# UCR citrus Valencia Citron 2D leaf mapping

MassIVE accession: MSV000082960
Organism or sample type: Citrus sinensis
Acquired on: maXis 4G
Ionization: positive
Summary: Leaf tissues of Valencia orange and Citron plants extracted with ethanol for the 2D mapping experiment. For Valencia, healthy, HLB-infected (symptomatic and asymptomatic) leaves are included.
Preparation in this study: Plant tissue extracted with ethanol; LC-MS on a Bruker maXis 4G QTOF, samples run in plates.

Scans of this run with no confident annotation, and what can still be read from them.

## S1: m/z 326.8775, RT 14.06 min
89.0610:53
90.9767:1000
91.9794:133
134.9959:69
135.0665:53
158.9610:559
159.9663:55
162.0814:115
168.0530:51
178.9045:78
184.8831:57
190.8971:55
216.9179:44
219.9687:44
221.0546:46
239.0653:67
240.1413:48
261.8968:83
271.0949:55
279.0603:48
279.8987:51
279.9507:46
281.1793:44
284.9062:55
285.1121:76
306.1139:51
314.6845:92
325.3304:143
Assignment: Likely inorganic or metal-containing ion. Estimated probability 0.65.

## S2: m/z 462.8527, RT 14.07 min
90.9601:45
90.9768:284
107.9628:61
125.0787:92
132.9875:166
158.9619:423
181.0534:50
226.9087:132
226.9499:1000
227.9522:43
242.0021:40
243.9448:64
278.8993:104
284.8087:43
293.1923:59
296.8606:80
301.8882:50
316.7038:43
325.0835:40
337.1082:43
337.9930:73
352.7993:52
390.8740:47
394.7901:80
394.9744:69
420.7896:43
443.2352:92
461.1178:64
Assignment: Likely inorganic or metal-containing ion. Estimated probability 0.65.

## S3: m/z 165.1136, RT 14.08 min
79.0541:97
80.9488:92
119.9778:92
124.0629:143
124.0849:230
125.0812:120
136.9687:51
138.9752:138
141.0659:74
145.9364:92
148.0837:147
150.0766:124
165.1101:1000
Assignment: Small ions: 125.0812 C5H9N4+.

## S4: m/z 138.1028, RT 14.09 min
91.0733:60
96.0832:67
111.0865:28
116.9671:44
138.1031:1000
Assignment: Tentative composition C7H12N3+.

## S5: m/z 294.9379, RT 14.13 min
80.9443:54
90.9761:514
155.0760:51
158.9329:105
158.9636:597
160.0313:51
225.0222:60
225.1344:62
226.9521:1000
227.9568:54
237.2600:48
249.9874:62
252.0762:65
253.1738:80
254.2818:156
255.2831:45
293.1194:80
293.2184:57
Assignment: Likely inorganic or metal-containing ion. Estimated probability 0.80.

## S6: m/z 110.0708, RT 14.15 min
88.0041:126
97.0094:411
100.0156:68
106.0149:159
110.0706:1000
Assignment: Ion C5H8N3+, likely [M+H]+ of C5H7N3; structure open.

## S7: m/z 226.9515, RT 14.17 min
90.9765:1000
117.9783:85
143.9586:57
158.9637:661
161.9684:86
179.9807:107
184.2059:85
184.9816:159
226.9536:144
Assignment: Likely inorganic or metal-containing ion. Estimated probability 0.80.

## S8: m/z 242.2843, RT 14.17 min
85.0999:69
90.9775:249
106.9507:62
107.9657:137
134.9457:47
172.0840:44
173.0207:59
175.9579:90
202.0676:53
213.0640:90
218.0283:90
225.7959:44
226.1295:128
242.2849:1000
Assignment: Tentative composition C16H36N+.

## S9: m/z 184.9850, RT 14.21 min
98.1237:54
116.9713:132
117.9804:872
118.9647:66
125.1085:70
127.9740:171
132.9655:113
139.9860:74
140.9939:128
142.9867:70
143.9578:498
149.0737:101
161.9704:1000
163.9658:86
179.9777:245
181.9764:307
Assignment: Likely inorganic or metal-containing ion. Estimated probability 0.80.

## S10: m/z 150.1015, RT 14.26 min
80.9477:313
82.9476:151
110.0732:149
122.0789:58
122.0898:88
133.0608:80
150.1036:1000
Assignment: Tentative composition C8H12N3+. This scan alone may not settle the call.

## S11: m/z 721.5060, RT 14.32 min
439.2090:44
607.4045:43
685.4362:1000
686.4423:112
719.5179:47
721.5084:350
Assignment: Tentative composition C44H70N2O4P+. Another ion of the same compound would help confirm this. Much of the strong signal is not assigned to this ion.

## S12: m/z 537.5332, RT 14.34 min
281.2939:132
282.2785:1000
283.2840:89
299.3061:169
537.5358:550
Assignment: Tentatively N-[2-(hexadecanoylamino)ethyl]hexadecanamide, CCCCCCCCCCCCCCCC(=O)NCCNC(=O)CCCCCCCCCCCCCCC or a related isomer (C34H68N2O2, [M+H]+). This scan alone may not settle the call. Estimated probability 0.62.
Candidates for C34H68N2O2 [M+H]+, with the chance of each: 62% N-[2-(hexadecanoylamino)ethyl]hexadecanamide, CCCCCCCCCCCCCCCC(=O)NCCNC(=O)CCCCCCCCCCCCCCC; 38% something else
Peak assignments: 537.5358 C34H69N2O2+ precursor; 299.3061 C18H39N2O+; 282.2785 C18H36NO+; 281.2939 C18H37N2+

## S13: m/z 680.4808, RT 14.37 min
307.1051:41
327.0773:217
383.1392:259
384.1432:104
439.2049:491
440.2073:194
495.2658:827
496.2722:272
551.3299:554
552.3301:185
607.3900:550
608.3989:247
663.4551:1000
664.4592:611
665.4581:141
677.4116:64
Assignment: [M+NH4]+ of C42H63O4P, probably Tris(2,4-di-tert-butylphenyl)phosphate, CC(C)(C)c1ccc(OP(=O)(Oc2ccc(C(C)(C)C)cc2C(C)(C)C)Oc2ccc(C(C)(C)C)cc2C(C)(C)C)c(C(C)(C)C)c1. Class: Organic phosphoric acids and derivatives. Estimated probability 0.84.
Candidates for C42H63O4P [M+NH4]+, with the chance of each: 84% Tris(2,4-di-tert-butylphenyl)phosphate, CC(C)(C)c1ccc(OP(=O)(Oc2ccc(C(C)(C)C)cc2C(C)(C)C)Oc2ccc(C(C)(C)C)cc2C(C)(C)C)c(C(C)(C)C)c1; 16% something else
Peak assignments: 665.4581 C41H64NO4P+•; 664.4592 C42H65O4P+•; 663.4551 C42H64O4P+; 608.3989 C38H57O4P+•; 607.3900 C38H56O4P+; 551.3299 C34H48O4P+; 496.2722 C30H41O4P+•; 495.2658 C30H40O4P+; 439.2049 C26H32O4P+; 383.1392 C22H24O4P+; 327.0773 C18H16O4P+

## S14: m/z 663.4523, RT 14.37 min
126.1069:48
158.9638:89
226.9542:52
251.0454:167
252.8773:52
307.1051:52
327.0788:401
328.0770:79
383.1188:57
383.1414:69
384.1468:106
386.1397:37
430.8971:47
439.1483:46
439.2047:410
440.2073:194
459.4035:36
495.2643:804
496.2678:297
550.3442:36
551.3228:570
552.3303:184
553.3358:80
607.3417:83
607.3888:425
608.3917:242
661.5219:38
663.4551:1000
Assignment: [M+H]+ of C42H63O4P, probably Tris(2,4-di-tert-butylphenyl)phosphate, CC(C)(C)c1ccc(OP(=O)(Oc2ccc(C(C)(C)C)cc2C(C)(C)C)Oc2ccc(C(C)(C)C)cc2C(C)(C)C)c(C(C)(C)C)c1.

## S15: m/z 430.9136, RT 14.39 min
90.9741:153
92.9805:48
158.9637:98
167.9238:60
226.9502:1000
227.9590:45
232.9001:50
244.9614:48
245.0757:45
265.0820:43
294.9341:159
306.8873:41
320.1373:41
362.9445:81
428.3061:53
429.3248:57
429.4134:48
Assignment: Likely inorganic or metal-containing ion. Estimated probability 0.65.

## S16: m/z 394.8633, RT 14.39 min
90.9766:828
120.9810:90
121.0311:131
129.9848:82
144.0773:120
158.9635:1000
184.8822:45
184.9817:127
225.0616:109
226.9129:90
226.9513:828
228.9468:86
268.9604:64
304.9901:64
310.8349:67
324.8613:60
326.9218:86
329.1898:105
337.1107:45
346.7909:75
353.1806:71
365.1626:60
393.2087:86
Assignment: Likely inorganic or metal-containing ion. Estimated probability 0.80.

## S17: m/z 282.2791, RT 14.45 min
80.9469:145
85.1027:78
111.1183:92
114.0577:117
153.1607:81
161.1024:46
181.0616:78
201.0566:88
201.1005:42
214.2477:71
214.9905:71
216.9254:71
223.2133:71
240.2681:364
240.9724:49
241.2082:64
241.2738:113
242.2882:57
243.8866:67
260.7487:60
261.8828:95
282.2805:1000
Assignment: Tentative composition C18H36NO+.

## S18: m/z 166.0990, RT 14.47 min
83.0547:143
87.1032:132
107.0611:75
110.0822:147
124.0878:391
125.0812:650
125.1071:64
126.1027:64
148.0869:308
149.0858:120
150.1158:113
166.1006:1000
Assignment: Precursor loses C2H2O to 124.0878.

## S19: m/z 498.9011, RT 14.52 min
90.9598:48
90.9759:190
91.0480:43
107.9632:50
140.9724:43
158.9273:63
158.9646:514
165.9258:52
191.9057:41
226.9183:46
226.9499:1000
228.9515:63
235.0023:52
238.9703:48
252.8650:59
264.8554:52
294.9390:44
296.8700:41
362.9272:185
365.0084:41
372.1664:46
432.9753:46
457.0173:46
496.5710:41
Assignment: Likely inorganic or metal-containing ion. Estimated probability 0.65.
